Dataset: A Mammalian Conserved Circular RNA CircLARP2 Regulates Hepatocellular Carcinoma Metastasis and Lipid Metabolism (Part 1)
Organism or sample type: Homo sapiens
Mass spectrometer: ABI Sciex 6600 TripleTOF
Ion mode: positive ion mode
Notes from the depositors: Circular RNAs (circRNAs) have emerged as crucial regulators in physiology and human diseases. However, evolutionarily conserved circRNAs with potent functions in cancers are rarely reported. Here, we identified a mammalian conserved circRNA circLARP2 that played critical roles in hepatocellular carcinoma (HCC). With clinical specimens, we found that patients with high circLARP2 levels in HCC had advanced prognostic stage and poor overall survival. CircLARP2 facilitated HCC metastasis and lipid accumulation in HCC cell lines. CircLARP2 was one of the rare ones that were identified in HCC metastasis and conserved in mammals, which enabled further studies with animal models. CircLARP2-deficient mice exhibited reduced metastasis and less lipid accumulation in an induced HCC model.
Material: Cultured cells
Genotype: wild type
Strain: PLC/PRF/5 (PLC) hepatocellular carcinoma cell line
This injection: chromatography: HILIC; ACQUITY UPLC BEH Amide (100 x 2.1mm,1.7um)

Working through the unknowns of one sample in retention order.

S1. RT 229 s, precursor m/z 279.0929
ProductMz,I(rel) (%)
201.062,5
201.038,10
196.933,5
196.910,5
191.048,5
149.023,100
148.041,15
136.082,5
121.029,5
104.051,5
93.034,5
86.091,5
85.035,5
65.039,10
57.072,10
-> Ion formula C18H16OP+; adduct and structure open. Some main peaks are unassigned, so the spectrum may be mixed. The spectrum may be mixed.

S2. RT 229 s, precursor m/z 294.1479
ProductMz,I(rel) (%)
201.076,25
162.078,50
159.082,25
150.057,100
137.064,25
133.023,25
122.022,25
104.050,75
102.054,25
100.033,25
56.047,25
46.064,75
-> Fragments with one fitting formula: 104.050 C7H6N+, 102.054 C4H8NO2+, 46.064 C2H8N+. The spectrum may be mixed.

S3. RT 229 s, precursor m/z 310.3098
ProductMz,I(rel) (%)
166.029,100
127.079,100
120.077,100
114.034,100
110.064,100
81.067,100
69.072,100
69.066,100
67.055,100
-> Best ion formula, uncertain: C20H40NO+. Some main peaks are unassigned, so the spectrum may be mixed.

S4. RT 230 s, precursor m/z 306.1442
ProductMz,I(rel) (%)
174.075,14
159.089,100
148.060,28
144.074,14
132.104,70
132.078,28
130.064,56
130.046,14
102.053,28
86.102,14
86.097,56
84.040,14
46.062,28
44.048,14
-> Fragments with one fitting formula: 86.097 C5H12N+, 44.048 C2H6N+. Commonly read as 86.097 (leucine or isoleucine immonium), though other structures fit. The spectrum may be mixed.

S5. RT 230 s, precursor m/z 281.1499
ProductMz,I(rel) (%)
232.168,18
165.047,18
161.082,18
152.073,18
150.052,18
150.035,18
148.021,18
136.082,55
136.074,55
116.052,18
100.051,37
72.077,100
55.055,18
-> Ion formula C14H21N2O4+; adduct and structure open. This scan alone may not settle the call. Some main peaks are unassigned, so the spectrum may be mixed.

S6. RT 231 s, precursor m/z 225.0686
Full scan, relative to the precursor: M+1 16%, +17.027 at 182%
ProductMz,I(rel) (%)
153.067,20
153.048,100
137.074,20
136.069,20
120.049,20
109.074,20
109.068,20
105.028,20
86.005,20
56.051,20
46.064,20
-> Formula candidates: C10H13N2O2S+ 0.38. Fragments with one fitting formula: 56.051 C3H6N+, 46.064 C2H8N+.

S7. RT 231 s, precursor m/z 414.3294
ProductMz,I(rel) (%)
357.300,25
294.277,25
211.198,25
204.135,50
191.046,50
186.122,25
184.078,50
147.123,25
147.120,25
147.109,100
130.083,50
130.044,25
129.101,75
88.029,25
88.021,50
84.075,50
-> Best ion formula, uncertain: C22H44N3O4+. This scan alone may not settle the call. Some main peaks are unassigned, so the spectrum may be mixed.

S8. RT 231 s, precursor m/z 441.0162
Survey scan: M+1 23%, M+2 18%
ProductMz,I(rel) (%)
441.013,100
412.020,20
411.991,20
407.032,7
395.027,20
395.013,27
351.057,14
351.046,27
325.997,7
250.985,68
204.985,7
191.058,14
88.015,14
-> Mass differences fit H2S to 407.032, CH2O2 to 395.013.
